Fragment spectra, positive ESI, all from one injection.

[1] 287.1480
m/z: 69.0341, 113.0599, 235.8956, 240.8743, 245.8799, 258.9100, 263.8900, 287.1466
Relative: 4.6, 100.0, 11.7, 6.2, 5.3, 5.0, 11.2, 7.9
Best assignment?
Tentative composition C14H23O6+. A better scan would help confirm this. tR 9.9 min.
Structure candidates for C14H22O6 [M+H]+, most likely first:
- C=C(C)C(=O)OCCOCCOCCOC(=O)C(=C)C 39%
- other 61%
Peak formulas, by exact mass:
- 287.1466 C14H23O6+ precursor
- 113.0599 C6H9O2+
- 69.0341 C4H5O+

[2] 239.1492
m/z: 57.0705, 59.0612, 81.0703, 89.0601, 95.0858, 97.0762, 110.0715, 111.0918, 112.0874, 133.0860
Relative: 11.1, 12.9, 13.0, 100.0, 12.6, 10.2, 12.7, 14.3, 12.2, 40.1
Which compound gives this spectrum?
Tentatively pentaethylene glycol, OCCOCCOCCOCCOCCO or a related isomer (C10H22O6, [M+H]+). A better scan would help confirm this. tR 9.9 min.
Structure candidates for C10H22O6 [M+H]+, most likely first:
- pentaethylene glycol, OCCOCCOCCOCCOCCO 35%
- other 65%
Peak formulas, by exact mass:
- 133.0860 C6H13O3+
- 95.0858 C7H11+
- 89.0601 C4H9O2+
- 81.0703 C6H9+
- 57.0705 C4H9+

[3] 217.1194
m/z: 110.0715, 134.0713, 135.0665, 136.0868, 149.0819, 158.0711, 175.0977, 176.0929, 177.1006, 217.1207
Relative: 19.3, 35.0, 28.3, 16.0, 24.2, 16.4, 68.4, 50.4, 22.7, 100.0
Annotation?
Tentative composition C10H13N6+. tR 9.9 min.
Peak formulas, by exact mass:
- 217.1207 C10H13N6+ precursor
- 176.0929 C8H10N5+ loss of C2H3N
- 175.0977 C9H11N4+ loss of CH2N2
- 158.0711 C9H8N3+ loss of CH5N3
- 149.0819 C7H9N4+ loss of C3H4N2
- 136.0868 C7H10N3+ loss of C3H3N3
- 135.0665 C6H7N4+ loss of C4H6N2
- 134.0713 C7H8N3+ loss of C3H5N3
- 110.0715 C5H8N3+

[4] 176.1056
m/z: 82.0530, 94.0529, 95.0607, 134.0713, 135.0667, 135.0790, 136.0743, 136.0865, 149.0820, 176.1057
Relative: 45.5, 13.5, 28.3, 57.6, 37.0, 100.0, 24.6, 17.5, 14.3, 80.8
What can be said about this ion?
By mass alone: 149.0820 C7H9N4+, 135.0667 C6H7N4+, 134.0713 C7H8N3+. tR 10.0 min.

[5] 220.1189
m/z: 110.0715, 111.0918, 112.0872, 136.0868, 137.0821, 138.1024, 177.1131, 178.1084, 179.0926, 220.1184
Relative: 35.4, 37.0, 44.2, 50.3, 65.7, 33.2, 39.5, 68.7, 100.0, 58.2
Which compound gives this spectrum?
Tentative composition C10H14N5O+. tR 10.0 min.
Peak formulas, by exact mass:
- 220.1184 C10H14N5O+ precursor
- 179.0926 C8H11N4O+ loss of C2H3N
- 178.1084 C8H12N5+ loss of C2H2O
- 138.1024 C7H12N3+ loss of C3H2N2O
- 137.0821 C6H9N4+ loss of C4H5NO
- 136.0868 C7H10N3+ loss of C3H4N2O
- 112.0872 C5H10N3+
- 111.0918 C6H11N2+
- 110.0715 C5H8N3+

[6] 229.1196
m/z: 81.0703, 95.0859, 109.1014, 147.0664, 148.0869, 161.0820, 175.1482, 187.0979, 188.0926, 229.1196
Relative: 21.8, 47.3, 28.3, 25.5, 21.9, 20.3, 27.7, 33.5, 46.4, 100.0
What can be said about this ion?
Tentative composition C11H13N6+. The call may need more than this one scan. tR 10.0 min.
Peak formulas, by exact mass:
- 229.1196 C11H13N6+ precursor
- 188.0926 C9H10N5+ loss of C2H3N
- 187.0979 C10H11N4+ loss of CH2N2
- 161.0820 C8H9N4+ loss of C3H4N2
- 148.0869 C8H10N3+ loss of C3H3N3
- 147.0664 C7H7N4+ loss of C4H6N2
- 95.0859 C7H11+
- 81.0703 C6H9+

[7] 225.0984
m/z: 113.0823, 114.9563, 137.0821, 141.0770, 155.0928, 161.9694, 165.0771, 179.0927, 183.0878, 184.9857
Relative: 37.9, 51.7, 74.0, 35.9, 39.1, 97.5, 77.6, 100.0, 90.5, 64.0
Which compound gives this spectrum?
Likely formula C9H12N4O3 ([M+H]+, ion C9H13N4O3+). tR 10.0 min.
Peak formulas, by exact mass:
- 183.0878 C7H11N4O2+ loss of C2H2O
- 179.0927 C8H11N4O+ loss of CH2O2
- 165.0771 C7H9N4O+ loss of C2H4O2
- 155.0928 C6H11N4O+ loss of C3H2O2
- 141.0770 C5H9N4O+ loss of C4H4O2
- 137.0821 C6H9N4+ loss of C3H4O3
- 113.0823 C4H9N4+

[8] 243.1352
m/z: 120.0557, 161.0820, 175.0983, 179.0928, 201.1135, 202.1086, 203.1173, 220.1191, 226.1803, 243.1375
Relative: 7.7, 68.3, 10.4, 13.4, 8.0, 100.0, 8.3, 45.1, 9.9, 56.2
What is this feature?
By mass alone: 161.0820 C8H9N4+, 120.0557 C6H6N3+. tR 10.0 min.

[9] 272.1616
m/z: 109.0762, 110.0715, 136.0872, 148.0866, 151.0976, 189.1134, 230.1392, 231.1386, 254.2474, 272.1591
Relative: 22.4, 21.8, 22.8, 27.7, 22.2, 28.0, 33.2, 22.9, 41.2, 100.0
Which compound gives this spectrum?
By mass alone: 151.0976 C7H11N4+, 136.0872 C7H10N3+, 110.0715 C5H8N3+, 109.0762 C6H9N2+. Often a marker: 110.0715 (histidine immonium); isomers are possible. tR 10.0 min.

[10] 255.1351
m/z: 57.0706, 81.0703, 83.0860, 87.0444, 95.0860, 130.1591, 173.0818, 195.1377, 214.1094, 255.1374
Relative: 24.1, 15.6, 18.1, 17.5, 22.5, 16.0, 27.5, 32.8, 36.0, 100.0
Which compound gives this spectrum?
By mass alone: 95.0860 C7H11+, 87.0444 C4H7O2+, 83.0860 C6H11+, 81.0703 C6H9+. tR 10.0 min.

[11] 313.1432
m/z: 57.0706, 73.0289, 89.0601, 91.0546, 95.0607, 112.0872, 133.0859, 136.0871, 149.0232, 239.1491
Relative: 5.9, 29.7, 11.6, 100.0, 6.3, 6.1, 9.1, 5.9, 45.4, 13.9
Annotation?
Tentatively Benzyl butyl phthalate, CCCCOC(=O)c1ccccc1C(=O)OCc1ccccc1 or a related isomer (C19H20O4, [M+H]+). Class: Benzene and substituted derivatives. tR 10.0 min.
Structure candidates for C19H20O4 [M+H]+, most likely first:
- Benzyl butyl phthalate, CCCCOC(=O)c1ccccc1C(=O)OCc1ccccc1 69%
- other 31%
Peak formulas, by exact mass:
- 149.0232 C8H5O3+
- 91.0546 C7H7+
- 73.0289 C3H5O2+
- 57.0706 C4H9+

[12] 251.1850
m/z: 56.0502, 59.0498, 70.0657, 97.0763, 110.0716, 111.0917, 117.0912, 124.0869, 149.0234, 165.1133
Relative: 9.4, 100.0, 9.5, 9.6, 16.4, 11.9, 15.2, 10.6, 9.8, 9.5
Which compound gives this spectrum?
Likely formula C12H26O5 ([M+H]+, ion C12H27O5+). Class: Organooxygen compounds. tR 10.0 min.
Structure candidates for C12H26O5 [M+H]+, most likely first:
- Tetrapropylene glycol, CC(O)COC(C)COC(C)COC(C)CO 39%
- 3-[3-[3-(3-hydroxypropoxy)propoxy]propoxy]propan-1-ol, OCCCOCCCOCCCOCCCO 7%
- CC(O)COC(C)COCC(C)OCC(C)O 4%
- other 50%
Peak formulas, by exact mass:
- 165.1133 C7H17O4+ loss of C5H10O
- 117.0912 C6H13O2+
- 59.0498 C3H7O+

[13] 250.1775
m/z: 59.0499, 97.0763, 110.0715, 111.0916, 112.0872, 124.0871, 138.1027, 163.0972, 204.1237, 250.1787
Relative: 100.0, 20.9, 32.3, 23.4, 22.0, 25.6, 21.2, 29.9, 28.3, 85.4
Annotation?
Tentatively 1-(heptan-2-ylamino)cyclopentane-1-carboxylic acid, CCCCCC(C)NC1(C(=O)O)CCCC1 or a related isomer (C13H25NO2, [M+Na]+). Another ion of the same compound would help confirm this. tR 10.0 min.
Peak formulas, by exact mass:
- 250.1787 C13H25NNaO2+ precursor
- 59.0499 C3H7O+

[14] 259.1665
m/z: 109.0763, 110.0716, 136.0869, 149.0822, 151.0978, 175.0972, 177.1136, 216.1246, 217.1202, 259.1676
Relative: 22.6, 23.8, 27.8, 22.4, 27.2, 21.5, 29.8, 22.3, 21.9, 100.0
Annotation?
Precursor loses C3H6 to 217.1202. By mass alone: 151.0978 C7H11N4+, 149.0822 C7H9N4+, 136.0869 C7H10N3+, 110.0716 C5H8N3+, 109.0763 C6H9N2+. Often a marker: 110.0716 (histidine immonium); isomers are possible. Ranked ion formulas (unconfirmed): C13H19N6+ (90% of fragment height). tR 10.1 min.

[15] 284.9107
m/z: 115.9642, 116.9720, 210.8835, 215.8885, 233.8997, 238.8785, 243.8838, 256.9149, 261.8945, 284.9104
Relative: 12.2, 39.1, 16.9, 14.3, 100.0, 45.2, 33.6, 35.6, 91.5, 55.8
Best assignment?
Likely inorganic or metal-containing ion. tR 10.1 min.

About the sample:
Instrument: Q Exactive
Method: C18 positive ESI Q Exactive Plus
Run type: standard
Data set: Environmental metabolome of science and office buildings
